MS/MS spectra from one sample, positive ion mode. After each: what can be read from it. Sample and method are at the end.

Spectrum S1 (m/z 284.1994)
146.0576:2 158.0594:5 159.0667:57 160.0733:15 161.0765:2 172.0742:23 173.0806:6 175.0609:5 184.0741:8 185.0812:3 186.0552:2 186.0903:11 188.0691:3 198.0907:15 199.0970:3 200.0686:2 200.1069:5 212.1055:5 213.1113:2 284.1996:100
C19H26NO+; most likely C19H25NO as [M+H]+. No structure assigned. Observed at 6.2 min.
Assigned peaks: 158.0594 C10H8NO+ | 159.0667 C10H9NO+• | 172.0742 C11H10NO+ | 184.0741 C12H10NO+ | 186.0903 C12H12NO+ loss of C7H14 | 198.0907 C13H12NO+ loss of C6H14 | 200.1069 C13H14NO+ loss of C6H12 | 212.1055 C14H14NO+ loss of C5H12 | 284.1996 C19H26NO+ precursor
Chance of each structure for C19H25NO [M+H]+: CCCCCCCC=CCc1cc(=O)c2ccccc2[nH]1 (in silico) (10%) | none of these (90%)

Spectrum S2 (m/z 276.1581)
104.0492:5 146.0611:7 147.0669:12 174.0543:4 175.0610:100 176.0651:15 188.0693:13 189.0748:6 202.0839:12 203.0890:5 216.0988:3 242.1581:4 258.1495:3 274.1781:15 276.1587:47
Composition C16H22NO3+; not identified further. A better scan would help confirm this. Some main peaks are unassigned, so the spectrum may be mixed. Observed at 6.0 min.

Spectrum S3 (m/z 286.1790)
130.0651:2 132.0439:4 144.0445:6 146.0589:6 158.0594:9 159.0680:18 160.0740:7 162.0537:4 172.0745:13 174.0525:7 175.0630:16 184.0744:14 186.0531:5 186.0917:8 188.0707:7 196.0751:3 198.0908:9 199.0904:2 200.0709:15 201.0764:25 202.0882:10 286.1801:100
By mass alone: 130.0651 C9H8N+. Formula: undetermined. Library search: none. Observed at 5.8 min.

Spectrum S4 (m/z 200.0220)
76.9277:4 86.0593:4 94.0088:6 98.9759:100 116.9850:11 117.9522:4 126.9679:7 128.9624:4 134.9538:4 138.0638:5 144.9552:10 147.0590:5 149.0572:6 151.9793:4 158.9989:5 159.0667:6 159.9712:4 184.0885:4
Reads as inorganic or metal-containing ion. Observed at 6.1 min.

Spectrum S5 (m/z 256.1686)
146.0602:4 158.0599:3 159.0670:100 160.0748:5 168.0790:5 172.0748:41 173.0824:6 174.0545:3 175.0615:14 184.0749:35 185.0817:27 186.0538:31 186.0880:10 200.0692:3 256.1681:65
Candidate ion formulas, none certain: C17H22NO+ 0.93. If right, neutral C17H21NO, [M+H]+. If C17H22NO+: fragments: 184.0749 C12H10NO+, 172.0748 C11H10NO+, 160.0748 C10H10NO+, 146.0602 C9H8NO+. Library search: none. Observed at 5.9 min.

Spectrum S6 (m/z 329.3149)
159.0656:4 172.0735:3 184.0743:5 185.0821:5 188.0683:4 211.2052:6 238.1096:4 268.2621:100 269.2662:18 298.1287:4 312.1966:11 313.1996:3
Tentatively N,N-dimethyl-3-(tetradecanoylamino)propan-1-amine oxide, CCCCCCCCCCCCCC(=O)NCCC[N+](C)(C)[O-] or a related isomer (C19H40N2O2, [M+H]+). Observed at 5.7 min.
Assigned peaks: 211.2052 C14H27O+ | 268.2621 C17H34NO+ loss of C2H7NO
Chance of each structure for C19H40N2O2 [M+H]+: N,N-dimethyl-3-(tetradecanoylamino)propan-1-amine oxide, CCCCCCCCCCCCCC(=O)NCCC[N+](C)(C)[O-] (56%) | none of these (44%)

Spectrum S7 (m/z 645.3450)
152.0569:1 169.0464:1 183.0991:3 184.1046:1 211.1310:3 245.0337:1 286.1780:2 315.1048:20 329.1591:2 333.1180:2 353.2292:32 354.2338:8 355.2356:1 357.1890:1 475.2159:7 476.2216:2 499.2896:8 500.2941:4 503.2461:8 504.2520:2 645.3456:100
C30H54NaO13+; most likely C30H54O13 as [M+Na]+. No structure assigned. Observed at 6.1 min.
Assigned peaks: 183.0991 C8H16NaO3+ | 315.1048 C12H20NaO8+ | 329.1591 C16H25O7+ | 333.1180 C14H21O9+ | 353.2292 C18H34NaO5+ | 475.2159 C22H35O11+ | 499.2896 C26H43O9+ | 645.3456 C30H54NaO13+ precursor
Chance of each structure for C30H54O13 [M+Na]+: CCCCCCCC(CC(=O)O)OC(=O)CC(CCCCC)OC1OC(C)C(O)C(O)C1OC1OC(C)C(O)C(O)C1O (39%) | CCCCCCCC(CC(=O)OC(CCCCC)CC(=O)O)OC1OC(C)C(O)C(O)C1OC1OC(C)C(O)C(O)C1O (5%) | none of these (56%)

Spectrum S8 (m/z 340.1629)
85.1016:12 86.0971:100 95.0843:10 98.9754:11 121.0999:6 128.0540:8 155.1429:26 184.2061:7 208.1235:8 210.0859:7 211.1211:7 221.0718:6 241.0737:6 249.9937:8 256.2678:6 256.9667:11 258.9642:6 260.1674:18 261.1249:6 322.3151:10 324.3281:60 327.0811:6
By mass alone: 155.1429 C10H19O+, 85.1016 C6H13+. Formula: undetermined. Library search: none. Observed at 6.1 min.

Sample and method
Source: Pseudomonas aeruginosa
Instrument: impact
Study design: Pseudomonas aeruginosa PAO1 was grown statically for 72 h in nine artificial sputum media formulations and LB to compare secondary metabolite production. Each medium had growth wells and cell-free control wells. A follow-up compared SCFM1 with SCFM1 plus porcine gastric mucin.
Medium: LB
Time: 72 h
Strain: PAO1
Setting: static 24-well plate, 37 C
Dataset: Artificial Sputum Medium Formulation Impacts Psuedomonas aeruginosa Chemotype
Tags: artificial sputum medium, ASM, Biofilm
